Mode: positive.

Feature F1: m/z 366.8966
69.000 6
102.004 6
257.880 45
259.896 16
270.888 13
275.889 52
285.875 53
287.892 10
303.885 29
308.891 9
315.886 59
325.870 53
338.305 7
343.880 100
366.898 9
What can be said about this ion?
Likely inorganic or metal-containing ion. tR 3.8 min.

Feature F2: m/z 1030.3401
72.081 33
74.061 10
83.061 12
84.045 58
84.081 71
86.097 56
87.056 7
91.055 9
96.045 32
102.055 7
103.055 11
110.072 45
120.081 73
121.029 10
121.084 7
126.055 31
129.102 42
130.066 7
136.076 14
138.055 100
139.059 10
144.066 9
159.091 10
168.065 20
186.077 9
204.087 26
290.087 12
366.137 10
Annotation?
Fragments with one fitting formula: 159.091 C10H11N2+, 144.066 C6H10NO3+, 130.066 C9H8N+, 120.081 C8H10N+, 110.072 C5H8N3+, 103.055 C8H7+, 102.055 C4H8NO2+, 96.045 C5H6NO+, 91.055 C7H7+, 87.056 C3H7N2O+, 86.097 C5H12N+, 84.081 C5H10N+, 84.045 C4H6NO+, 83.061 C4H7N2+, 74.061 C3H8NO+, 72.081 C4H10N+. No formula scored well. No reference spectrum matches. tR 5.2 min.

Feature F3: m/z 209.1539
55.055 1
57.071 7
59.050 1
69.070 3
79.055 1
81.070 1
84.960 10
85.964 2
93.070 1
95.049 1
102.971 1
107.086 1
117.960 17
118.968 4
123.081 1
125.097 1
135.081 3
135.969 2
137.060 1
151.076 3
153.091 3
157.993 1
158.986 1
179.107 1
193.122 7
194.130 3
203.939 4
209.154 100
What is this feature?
Tentative composition C13H21O2+. tR 5.7 min.

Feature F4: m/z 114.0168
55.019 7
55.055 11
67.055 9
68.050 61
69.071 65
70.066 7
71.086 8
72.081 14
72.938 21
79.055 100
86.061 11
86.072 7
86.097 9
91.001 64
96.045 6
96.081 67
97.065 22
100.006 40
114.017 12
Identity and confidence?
No formula scored well. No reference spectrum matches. tR 6.8 min.

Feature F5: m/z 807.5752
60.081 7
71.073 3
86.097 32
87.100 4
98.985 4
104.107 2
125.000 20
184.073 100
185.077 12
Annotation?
A weak lead: PC 38:6, C46H80NO8P, [M+H]+. What was isolated is the M+1 isotope of that ion. tR 6.9 min.

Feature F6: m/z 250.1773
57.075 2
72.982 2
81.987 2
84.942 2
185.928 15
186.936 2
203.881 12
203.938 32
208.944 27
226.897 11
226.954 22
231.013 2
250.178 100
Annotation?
Likely inorganic or metal-containing ion. tR 7.0 min.

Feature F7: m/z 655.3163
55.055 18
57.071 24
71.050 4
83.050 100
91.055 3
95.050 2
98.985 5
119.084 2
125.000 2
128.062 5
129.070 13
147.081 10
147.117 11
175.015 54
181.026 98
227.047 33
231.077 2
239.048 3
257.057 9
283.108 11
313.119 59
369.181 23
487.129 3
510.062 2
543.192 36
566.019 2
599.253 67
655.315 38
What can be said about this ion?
Tentative composition C33H53O9P2+. tR 7.2 min.
Peaks:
- m/z 655.315 precursor
- m/z 599.253 C29H45O9P2+ (C4H8 lost)
- m/z 543.192 C25H37O9P2+
- m/z 257.057 C11H14O5P+
- m/z 227.047 C10H12O4P+
- m/z 181.026 C5H10O5P+
- m/z 175.015 C6H8O4P+
- m/z 147.117 C11H15+
- m/z 147.081 C10H11O+
- m/z 129.070 C10H9+
- m/z 98.985 H4O4P+
- m/z 83.050 C5H7O+
- m/z 71.050 C4H7O+
- m/z 57.071 C4H9+
- m/z 55.055 C4H7+
Candidates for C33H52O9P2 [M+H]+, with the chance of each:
- CC(C)(C)c1ccc(OP(=O)(O)OCC2(CO)COP(=O)(Oc3ccc(C(C)(C)C)cc3C(C)(C)C)OC2)c(C(C)(C)C)c1 (in silico), p=13%
- other, p=87%

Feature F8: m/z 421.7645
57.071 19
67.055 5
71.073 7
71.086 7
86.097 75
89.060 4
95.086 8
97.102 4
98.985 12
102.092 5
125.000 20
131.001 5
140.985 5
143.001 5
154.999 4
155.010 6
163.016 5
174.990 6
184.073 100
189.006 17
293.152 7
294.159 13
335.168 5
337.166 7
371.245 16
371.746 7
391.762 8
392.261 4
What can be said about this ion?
Fragments with one fitting formula: 95.086 C7H11+, 86.097 C5H12N+, 71.086 C5H11+, 67.055 C5H7+, 57.071 C4H9+. No formula scored well. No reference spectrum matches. tR 8.2 min.

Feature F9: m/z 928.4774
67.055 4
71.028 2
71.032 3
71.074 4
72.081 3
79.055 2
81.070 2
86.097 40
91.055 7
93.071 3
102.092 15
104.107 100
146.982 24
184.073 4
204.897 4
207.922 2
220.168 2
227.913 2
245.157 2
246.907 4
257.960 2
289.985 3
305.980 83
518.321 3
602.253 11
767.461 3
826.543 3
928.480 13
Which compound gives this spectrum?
Fragments with one fitting formula: 104.107 C5H14NO+, 102.092 C5H12NO+, 91.055 C7H7+, 86.097 C5H12N+. No formula scored well. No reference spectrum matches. tR 12.1 min.

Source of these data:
Instrument: Q Exactive
Run type: blank
Method: polar C18, positive mode, Q Exactive
Project: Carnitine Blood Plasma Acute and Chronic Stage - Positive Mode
